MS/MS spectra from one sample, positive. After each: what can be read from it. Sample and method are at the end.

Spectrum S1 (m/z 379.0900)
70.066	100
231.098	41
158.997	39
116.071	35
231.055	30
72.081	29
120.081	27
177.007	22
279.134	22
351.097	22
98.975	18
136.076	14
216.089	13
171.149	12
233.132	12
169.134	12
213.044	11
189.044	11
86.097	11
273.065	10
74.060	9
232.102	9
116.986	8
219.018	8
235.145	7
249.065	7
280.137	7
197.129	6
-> Reads as metal adduct ion. tR 1.5 min.

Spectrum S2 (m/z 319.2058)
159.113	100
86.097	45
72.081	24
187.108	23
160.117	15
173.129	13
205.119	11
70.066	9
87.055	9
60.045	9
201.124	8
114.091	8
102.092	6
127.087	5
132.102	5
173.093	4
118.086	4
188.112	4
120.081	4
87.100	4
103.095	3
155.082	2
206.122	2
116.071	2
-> Low-mass fragments fit 86.097 C5H12N+, 72.081 C4H10N+, 70.066 C4H8N+. Possible markers: 86.097 (leucine or isoleucine immonium). No confident formula. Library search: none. tR 1.7 min.

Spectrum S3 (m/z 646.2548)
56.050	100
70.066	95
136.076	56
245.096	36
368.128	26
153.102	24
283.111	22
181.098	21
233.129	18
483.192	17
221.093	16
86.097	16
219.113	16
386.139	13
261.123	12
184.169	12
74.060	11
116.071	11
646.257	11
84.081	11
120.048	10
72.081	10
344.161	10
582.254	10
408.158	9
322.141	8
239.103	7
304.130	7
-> Tentative composition C30H40N5O9S+. tR 1.7 min.

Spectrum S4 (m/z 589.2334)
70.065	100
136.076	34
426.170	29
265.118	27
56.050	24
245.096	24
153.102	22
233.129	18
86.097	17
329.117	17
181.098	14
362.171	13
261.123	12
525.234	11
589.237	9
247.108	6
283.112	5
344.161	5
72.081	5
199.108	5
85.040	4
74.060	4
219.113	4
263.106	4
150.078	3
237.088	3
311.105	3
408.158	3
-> Low-mass fragments fit 86.097 C5H12N+, 70.065 C4H8N+, 56.050 C3H6N+. Possible markers: 86.097 (leucine or isoleucine immonium), 70.065 (proline immonium). No confident formula. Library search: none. tR 1.8 min.

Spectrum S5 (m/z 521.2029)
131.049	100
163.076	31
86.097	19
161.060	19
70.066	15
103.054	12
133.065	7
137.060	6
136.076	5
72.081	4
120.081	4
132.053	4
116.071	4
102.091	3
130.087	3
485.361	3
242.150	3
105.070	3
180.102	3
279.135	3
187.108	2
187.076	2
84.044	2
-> Low-mass fragments fit 103.054 C8H7+, 86.097 C5H12N+, 70.066 C4H8N+. Possible markers: 86.097 (leucine or isoleucine immonium), 70.066 (proline immonium). No confident formula. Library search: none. tR 1.8 min.

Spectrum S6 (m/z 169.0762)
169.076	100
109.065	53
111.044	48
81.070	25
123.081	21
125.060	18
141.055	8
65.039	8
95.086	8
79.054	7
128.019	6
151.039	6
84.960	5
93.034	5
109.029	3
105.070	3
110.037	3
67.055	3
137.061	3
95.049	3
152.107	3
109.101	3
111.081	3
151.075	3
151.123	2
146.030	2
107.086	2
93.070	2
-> Low-mass fragments fit 95.086 C7H11+, 81.070 C6H9+, 79.054 C6H7+. No confident formula. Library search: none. tR 1.9 min.

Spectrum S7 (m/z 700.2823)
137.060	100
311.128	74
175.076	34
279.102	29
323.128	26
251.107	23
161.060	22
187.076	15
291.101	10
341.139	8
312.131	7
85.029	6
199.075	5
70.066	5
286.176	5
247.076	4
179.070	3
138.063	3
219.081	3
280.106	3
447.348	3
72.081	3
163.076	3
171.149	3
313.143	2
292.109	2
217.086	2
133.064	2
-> Tentatively COc1cc(C2Oc3c(OC)cc(C=CCOC4OC(CO)C(O)C(O)C4O)cc3C2CO)ccc1OC1OC(CO)C(O)C(O)C1O or a related isomer (C32H42O16, [M+NH4]+). Likely class: 2-arylbenzofuran flavonoids. tR 1.9 min.

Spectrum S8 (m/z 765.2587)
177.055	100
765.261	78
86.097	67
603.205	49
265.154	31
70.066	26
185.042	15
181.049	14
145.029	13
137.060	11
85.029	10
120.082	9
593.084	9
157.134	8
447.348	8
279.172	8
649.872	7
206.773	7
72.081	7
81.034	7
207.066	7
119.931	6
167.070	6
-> Neutral losses: C6H10O5 to 603.205. Low-mass fragments fit 86.097 C5H12N+, 85.029 C4H5O2+, 70.066 C4H8N+. Possible markers: 86.097 (leucine or isoleucine immonium), 70.066 (proline immonium). No confident formula. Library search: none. tR 2.0 min.

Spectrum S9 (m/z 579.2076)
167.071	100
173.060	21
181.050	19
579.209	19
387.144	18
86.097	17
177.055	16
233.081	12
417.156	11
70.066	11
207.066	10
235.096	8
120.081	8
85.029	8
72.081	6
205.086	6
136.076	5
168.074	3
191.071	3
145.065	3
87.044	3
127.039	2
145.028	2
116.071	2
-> Neutral losses: C6H10O5 to 417.156. Low-mass fragments fit 120.081 C8H10N+, 86.097 C5H12N+, 70.066 C4H8N+. Possible markers: 86.097 (leucine or isoleucine immonium). No confident formula. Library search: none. tR 2.0 min.

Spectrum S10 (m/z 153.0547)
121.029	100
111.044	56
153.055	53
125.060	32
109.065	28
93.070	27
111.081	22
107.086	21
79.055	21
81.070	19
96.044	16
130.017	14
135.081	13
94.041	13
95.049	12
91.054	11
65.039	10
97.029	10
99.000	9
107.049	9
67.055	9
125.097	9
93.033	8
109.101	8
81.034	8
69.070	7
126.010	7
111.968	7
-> Neutral losses: CO to 125.060, CH4O to 121.029, C2H2O to 111.044, CO2 to 109.065. Composition C8H9O3+; not identified further. This scan alone may not settle the call. tR 2.4 min.
Chance of each structure for C8H8O3 [M+H]+: Tetrahydrophthalic anhydride, O=C1OC(=O)C2CC=CCC12, p=0.22 | 4-hydroxyphenylacetic acid, O=C(O)Cc1ccc(O)cc1, p=0.12 | 3a,4,5,7a-tetrahydro-2-benzofuran-1,3-dione, O=C1OC(=O)C2CCC=CC12, p=0.05 | something else, p=0.61

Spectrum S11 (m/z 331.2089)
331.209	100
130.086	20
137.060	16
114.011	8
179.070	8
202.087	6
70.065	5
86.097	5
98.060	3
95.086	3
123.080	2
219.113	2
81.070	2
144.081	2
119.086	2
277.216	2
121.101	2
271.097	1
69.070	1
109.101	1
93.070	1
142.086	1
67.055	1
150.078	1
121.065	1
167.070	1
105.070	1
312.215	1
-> Low-mass fragments fit 95.086 C7H11+, 86.097 C5H12N+, 70.065 C4H8N+. Possible markers: 86.097 (leucine or isoleucine immonium), 70.065 (proline immonium). No confident formula. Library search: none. tR 2.5 min.

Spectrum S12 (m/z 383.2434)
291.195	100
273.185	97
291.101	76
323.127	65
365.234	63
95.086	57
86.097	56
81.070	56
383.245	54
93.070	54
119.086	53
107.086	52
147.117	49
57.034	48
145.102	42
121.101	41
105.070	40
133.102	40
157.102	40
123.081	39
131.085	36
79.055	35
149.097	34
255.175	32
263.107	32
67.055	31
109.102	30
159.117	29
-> Neutral losses: H2O to 365.234. Low-mass fragments fit 95.086 C7H11+, 86.097 C5H12N+, 81.070 C6H9+. Possible markers: 86.097 (leucine or isoleucine immonium). No confident formula. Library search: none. tR 2.6 min.

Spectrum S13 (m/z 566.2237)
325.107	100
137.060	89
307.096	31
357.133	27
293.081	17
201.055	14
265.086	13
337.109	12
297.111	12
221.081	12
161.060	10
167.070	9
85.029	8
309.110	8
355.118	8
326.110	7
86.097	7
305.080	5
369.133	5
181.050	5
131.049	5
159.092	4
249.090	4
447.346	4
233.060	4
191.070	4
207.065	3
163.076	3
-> C27H36NO12+; most likely C27H32O12 as [M+NH4]+. No structure assigned. tR 2.6 min.

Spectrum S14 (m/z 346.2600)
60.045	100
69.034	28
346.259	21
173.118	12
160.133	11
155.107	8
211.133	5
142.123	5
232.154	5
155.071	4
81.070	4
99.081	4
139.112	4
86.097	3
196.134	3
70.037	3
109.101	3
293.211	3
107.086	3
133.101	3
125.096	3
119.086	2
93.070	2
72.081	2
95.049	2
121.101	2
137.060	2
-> Tentative composition C18H36NO5+. This scan alone may not settle the call. tR 2.6 min.

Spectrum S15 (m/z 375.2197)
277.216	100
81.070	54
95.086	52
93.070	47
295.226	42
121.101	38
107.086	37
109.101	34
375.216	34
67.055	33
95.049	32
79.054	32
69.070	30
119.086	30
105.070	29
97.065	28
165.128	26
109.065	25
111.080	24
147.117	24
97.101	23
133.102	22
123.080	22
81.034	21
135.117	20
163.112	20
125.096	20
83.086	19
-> Low-mass fragments fit 95.086 C7H11+, 93.070 C7H9+, 81.070 C6H9+. Formula candidates: C19H35O5S+ (score 0.33, explains 100%). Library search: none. tR 3.3 min.

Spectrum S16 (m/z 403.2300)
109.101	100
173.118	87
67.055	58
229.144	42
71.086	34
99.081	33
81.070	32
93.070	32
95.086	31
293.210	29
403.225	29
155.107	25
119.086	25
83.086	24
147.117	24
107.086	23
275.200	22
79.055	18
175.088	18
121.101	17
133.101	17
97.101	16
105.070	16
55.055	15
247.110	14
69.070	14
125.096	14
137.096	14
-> Low-mass fragments fit 109.101 C8H13+, 71.086 C5H11+, 67.055 C5H7+. Formula candidates: C20H35O8+ (score 0.27, explains 96%). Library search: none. tR 3.7 min.

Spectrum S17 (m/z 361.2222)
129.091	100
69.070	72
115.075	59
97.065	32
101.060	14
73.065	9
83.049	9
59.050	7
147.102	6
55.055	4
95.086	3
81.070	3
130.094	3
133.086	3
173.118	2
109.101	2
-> C18H33O7+; most likely C18H32O7 as [M+H]+. No structure assigned. tR 3.9 min.
Chance of each structure for C18H32O7 [M+H]+: 6-[6-(6-hydroxyhexanoyloxy)hexanoyloxy]hexanoic acid, O=C(O)CCCCCOC(=O)CCCCCOC(=O)CCCCCO, p=0.16 | CCCC(O)CC(=O)OC(CCC)CC(=O)OC(CCC)CC(=O)O (in silico), p=0.05 | something else, p=0.79

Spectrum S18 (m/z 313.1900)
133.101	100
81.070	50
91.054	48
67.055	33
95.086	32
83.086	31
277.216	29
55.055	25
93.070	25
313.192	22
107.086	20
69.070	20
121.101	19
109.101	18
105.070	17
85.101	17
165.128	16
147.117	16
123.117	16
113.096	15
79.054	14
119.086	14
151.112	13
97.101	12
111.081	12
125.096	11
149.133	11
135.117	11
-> Low-mass fragments fit 133.101 C10H13+, 91.054 C7H7+, 81.070 C6H9+. Possible markers: 91.054 (benzyl or tropylium). Formula candidates: C19H25N2O2+ (score 0.34, explains 95%). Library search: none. tR 4.0 min.

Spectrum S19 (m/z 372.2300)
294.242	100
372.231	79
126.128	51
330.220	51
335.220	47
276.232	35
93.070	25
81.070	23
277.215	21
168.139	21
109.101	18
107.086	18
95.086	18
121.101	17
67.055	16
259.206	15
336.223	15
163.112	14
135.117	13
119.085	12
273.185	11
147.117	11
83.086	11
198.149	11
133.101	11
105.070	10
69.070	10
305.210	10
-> Neutral losses: C2H2O to 330.220. Tentative composition C16H35O9+. What was isolated is the M+1 isotope of that ion. tR 4.0 min.

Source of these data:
Source given for the study: environmental samples
MS platform: Q Exactive
Preparation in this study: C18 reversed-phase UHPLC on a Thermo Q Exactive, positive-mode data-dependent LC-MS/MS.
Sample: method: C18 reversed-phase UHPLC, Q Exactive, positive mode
Study: EMP 500 Metabolomics
Tags: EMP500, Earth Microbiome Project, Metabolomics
